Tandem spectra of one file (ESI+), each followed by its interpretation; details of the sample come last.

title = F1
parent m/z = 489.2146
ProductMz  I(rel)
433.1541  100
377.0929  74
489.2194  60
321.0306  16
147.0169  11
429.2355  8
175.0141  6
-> Tentative composition C23H39O7P2+. This ion alone may not settle the call. Observed at 2.1 min.
Peaks: 321.0306: C11H15O7P2+; 377.0929: C15H23O7P2+; 433.1541: C19H31O7P2+; 489.2194: C23H39O7P2+ precursor

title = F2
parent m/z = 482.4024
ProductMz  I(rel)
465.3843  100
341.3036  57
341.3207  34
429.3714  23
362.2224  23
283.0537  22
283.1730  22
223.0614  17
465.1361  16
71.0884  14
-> Tentative composition C25H56NO7+. This scan alone may not settle the call. Observed at 2.2 min.

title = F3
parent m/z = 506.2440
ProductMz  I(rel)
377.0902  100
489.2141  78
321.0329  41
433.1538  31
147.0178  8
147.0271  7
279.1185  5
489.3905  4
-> C23H42NO7P2+; most likely C23H38O7P2 as [M+NH4]+. No structure assigned. Observed at 2.2 min.
Peaks: 377.0902: C15H23O7P2+; 433.1538: C19H31O7P2+; 489.2141: C23H39O7P2+
Chance of each structure for C23H38O7P2 [M+NH4]+: CC(C)(C)c1cc(C(C)(C)C)c(OP2OCC3(CO2)COP(=O)(O)OC3)c(C(C)(C)C)c1 (in silico), p=18%; other, p=82%

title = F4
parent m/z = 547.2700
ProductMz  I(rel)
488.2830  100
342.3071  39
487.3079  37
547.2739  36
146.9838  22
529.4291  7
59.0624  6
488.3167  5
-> Tentative composition C25H45N2O7P2+. This ion alone may not settle the call. Observed at 2.2 min.

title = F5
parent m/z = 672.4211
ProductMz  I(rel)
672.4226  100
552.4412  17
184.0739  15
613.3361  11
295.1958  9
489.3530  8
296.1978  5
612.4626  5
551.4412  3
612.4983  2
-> A weak lead: PC 25:1;O, C33H64NO9P, [M+Na]+. Observed at 2.2 min.
Peaks: 489.3530: C28H50NaO5+; 551.4412: C30H64O6P+; 552.4412: C29H63NO6P+; 672.4226: C33H64NNaO9P+ precursor

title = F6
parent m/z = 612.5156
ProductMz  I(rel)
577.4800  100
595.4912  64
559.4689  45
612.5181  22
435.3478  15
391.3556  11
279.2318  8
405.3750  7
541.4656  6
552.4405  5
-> C36H70NO6+; most likely C36H66O6 as [M+NH4]+. No structure assigned. Observed at 2.2 min.
Peaks: 279.2318: C18H31O2+; 391.3556: C26H47O2+; 405.3750: C27H49O2+; 559.4689: C36H63O4+; 577.4800: C36H65O5+; 595.4912: C36H67O6+; 612.5181: C36H70NO6+ precursor

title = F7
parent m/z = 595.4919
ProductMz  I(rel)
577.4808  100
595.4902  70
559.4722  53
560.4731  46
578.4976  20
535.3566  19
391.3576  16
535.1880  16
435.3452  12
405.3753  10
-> Tentative composition C36H67O6+. This scan alone may not settle the call. Observed at 2.3 min.
Peaks: 391.3576: C26H47O2+; 435.3452: C27H47O4+; 559.4722: C36H63O4+; 577.4808: C36H65O5+; 595.4902: C36H67O6+ precursor

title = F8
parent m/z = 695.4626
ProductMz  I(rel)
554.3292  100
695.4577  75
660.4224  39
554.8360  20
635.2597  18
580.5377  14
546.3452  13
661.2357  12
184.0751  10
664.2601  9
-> Tentative composition C37H69NaO8P+. This spectrum alone may not be enough to confirm it. Observed at 2.4 min.

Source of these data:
Sample origin: Homo sapiens
Material: plasma
Dataset: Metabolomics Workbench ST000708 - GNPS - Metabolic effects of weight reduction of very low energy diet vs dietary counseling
Tags: Metabolomics Workbench, ST000708, MS analysis
MassIVE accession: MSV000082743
